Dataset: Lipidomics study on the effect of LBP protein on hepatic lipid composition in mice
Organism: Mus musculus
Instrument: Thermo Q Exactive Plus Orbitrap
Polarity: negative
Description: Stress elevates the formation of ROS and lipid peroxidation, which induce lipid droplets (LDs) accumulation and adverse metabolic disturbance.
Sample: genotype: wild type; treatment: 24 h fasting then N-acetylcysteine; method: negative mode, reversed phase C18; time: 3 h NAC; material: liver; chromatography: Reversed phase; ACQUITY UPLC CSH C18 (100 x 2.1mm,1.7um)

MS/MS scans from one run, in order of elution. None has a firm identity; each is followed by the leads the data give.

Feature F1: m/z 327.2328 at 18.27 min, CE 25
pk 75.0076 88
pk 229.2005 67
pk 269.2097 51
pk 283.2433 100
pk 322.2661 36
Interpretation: Ion formula probably C22H31O2-. A better scan would help confirm this.

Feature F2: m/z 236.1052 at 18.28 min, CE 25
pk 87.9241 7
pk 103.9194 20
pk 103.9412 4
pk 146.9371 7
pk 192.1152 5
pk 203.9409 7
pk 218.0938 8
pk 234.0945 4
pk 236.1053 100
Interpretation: Likely inorganic or metal-containing ion. The spectrum may be mixed.

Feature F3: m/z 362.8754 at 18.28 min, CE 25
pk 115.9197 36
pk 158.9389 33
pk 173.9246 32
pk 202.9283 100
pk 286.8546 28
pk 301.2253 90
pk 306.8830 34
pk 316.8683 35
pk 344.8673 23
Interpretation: Likely inorganic or metal-containing ion.

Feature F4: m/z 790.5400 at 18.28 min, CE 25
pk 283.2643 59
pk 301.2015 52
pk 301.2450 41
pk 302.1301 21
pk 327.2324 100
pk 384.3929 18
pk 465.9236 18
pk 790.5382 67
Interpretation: A weak lead: PE 40:6, C45H78NO8P, [M-H]-.
Peak formulas, by exact mass: 283.2643 C18H35O2-; 301.2015 C16H29O5-; 302.1301 C21H18O2-•; 327.2324 C22H31O2-; 790.5382 C45H77NO8P- precursor

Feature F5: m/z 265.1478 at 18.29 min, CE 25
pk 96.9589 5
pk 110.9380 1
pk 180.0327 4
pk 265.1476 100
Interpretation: Ion formula probably C12H25O4S-. A better scan would help confirm this.

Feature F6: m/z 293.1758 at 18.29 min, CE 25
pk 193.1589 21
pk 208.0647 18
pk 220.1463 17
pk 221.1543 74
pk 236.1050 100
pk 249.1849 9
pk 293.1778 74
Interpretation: Candidate ion formulas, none certain: C17H25O4- (score 0.92, explains 54%). If C17H25O4-: main product ions: 249.1849 C16H25O2-, 221.1543 C14H21O2-, 193.1589 C13H21O-. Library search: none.

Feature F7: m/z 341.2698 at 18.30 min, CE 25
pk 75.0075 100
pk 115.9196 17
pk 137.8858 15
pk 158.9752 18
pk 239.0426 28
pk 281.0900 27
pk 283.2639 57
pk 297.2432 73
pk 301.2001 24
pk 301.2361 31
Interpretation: Ion formula probably C20H37O4-. This ion alone may not settle the call. The spectrum may be mixed.

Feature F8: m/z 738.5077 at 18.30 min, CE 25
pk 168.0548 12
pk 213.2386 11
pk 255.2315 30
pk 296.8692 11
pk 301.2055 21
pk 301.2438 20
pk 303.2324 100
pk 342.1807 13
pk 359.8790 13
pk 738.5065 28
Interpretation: Ion C41H73NO8P-, likely [M-H]- of C41H74NO8P; structure open.
Peak formulas, by exact mass: 303.2324 C20H31O2-; 738.5065 C41H73NO8P- precursor
